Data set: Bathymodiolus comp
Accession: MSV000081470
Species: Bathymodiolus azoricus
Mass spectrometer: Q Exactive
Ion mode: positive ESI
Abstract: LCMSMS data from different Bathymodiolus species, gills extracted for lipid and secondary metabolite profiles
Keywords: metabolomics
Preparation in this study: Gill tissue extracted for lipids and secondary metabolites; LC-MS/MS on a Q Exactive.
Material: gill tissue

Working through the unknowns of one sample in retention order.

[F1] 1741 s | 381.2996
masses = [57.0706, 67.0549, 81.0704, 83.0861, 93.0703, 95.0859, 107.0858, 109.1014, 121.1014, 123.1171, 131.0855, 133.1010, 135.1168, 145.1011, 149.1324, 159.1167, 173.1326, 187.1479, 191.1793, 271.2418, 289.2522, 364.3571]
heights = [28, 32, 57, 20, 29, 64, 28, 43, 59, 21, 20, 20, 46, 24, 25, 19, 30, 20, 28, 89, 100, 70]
ann = ["C4H9+", "C5H7+", "C6H9+", "C6H11+", "C7H9+", "C7H11+", "C8H11+", "C8H13+", "C9H13+", "C9H15+", "C10H11+", "C10H13+", "C10H15+", "C11H13+", "C11H17+", "C12H15+", "C13H17+", "C14H19+", "C14H23+", "C20H31+", "C20H33O+", ""]
ID: Likely the lipid MG 20:3 (C23H40O4, [M+H]+). (p = 0.78)

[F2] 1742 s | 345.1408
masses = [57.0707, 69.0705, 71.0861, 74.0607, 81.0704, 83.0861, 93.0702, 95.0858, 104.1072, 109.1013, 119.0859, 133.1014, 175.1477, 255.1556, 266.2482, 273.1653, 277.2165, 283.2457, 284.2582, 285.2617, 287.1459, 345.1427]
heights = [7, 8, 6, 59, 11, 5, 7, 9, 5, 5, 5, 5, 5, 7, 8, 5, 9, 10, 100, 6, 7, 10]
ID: Small ions: 133.1014 C10H13+, 119.0859 C9H11+, 109.1013 C8H13+, 95.0858 C7H11+, 93.0702 C7H9+, 81.0704 C6H9+, 74.0607 C3H8NO+, 71.0861 C5H11+, 69.0705 C5H9+, 57.0707 C4H9+. No formula scored well. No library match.

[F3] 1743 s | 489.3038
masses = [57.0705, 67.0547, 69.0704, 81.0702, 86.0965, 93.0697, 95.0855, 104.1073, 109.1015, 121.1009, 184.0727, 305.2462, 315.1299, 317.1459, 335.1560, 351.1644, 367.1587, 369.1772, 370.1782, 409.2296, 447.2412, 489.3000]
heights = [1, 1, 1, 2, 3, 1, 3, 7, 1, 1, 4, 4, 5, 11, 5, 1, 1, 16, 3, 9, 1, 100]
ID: Small ions: 121.1009 C9H13+, 109.1015 C8H13+, 104.1073 C5H14NO+, 95.0855 C7H11+, 93.0697 C7H9+, 86.0965 C5H12N+, 81.0702 C6H9+, 69.0704 C5H9+, 67.0547 C5H7+, 57.0705 C4H9+. Commonly read as 104.1073 (choline), though other structures fit. No formula scored well. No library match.
